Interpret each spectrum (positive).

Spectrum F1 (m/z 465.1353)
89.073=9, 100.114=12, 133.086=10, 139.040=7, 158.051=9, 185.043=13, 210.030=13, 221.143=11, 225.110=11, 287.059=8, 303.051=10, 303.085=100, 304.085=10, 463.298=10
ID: Neutral losses: C6H10O5 to 303.085. Ion formula probably C20H26NaO11+. Retention 156 s.

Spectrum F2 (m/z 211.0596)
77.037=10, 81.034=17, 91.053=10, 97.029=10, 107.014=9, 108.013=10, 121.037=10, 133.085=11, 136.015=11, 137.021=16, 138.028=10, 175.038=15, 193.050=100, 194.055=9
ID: Neutral losses: H2O to 193.050, 2 H2O to 175.038. Main product ions: 193.050 C10H9O4+, 175.038 C10H7O3+, 81.034 C5H5O+. Likely formula C10H10O5 ([M+H]+, ion C10H11O5+). Retention 157 s.

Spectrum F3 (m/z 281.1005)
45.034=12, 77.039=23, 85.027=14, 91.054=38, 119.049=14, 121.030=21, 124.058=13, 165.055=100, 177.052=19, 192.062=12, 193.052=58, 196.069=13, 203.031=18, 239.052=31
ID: Neutral losses: C6H10O5 to 119.049. Fragments: 165.055 C9H9O3+, 91.054 C7H7+, 77.039 C6H5+. Ion formula probably C14H17O6+. Retention 176 s.

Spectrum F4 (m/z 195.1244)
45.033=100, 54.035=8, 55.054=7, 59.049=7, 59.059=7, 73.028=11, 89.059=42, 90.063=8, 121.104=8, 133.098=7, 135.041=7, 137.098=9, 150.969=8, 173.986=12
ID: Fragments with one fitting formula: 59.049 C3H7O+, 54.035 C3H4N+, 45.033 C2H5O+. No confident formula. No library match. Retention 374 s.

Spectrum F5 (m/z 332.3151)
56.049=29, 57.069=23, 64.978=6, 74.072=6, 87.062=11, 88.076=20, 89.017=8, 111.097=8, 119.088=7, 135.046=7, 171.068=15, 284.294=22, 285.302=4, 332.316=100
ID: Assigned ions: 284.294 C18H38NO+, 88.076 C4H10NO+, 57.069 C4H9+, 56.049 C3H6N+. Ion formula probably C19H42NO3+. Retention 375 s.

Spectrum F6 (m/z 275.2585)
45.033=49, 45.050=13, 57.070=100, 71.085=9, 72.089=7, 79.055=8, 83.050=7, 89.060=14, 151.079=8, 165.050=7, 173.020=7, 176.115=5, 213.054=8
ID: Tentative formulas, best first: C16H35O3+ 0.59. Top candidate: [M+H]+ of C16H34O3. Under C16H35O3+: fragments: 71.085 C5H11+, 57.070 C4H9+, 45.033 C2H5O+. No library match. Retention 578 s.

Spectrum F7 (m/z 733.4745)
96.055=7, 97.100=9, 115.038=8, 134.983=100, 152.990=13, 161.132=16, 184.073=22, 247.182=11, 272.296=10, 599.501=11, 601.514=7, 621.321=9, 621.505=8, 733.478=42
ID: Ion formula probably C40H71NaO8P+. This ion alone may not settle the call. Retention 974 s.

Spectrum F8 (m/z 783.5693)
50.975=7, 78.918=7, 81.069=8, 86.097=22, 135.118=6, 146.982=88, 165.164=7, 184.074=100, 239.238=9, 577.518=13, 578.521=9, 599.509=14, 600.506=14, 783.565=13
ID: Ion formula probably C42H82NNaO8P+. What was isolated is the M+1 isotope of that ion. Retention 1007 s.

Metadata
Organism: Nepenthes x ventrata
Acquired on: Bruker Daltonics maXis series
Sample metadata: material: pitcher tissue; treatment: untreated (no prey); extract: non-polar (MTBE); time: 0 h; method: diluted 1:10 injection, positive mode
Title: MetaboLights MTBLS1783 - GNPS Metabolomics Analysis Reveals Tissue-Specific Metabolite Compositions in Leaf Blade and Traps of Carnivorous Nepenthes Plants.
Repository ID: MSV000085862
